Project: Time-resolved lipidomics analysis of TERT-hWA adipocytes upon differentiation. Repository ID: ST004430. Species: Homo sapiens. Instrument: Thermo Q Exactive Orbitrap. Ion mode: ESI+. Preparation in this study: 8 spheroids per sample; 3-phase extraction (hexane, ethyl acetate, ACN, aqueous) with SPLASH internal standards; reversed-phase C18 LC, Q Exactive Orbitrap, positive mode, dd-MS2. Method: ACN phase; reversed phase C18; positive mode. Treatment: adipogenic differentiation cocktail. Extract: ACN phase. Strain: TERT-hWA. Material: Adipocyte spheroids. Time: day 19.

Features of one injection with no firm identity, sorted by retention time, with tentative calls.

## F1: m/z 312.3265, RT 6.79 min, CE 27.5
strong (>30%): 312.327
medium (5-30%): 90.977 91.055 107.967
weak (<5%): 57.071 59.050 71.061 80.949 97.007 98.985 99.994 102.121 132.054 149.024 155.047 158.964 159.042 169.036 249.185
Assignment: Tentative composition C20H42NO+. This scan alone may not settle the call. The spectrum may be mixed.

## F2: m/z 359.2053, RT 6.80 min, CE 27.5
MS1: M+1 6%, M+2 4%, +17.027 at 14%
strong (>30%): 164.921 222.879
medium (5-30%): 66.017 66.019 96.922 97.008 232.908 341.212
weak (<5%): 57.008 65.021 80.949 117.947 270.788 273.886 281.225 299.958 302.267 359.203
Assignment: Tentative composition C21H28NO4+. The selected precursor is its M+1 isotope peak.

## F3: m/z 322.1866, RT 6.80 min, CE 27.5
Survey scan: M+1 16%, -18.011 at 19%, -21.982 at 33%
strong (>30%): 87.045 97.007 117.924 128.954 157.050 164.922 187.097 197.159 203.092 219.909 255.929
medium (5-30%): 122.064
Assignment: Tentative composition C14H28NO7+. The call may need more than this one scan. Some main peaks are unassigned, so the spectrum may be mixed.
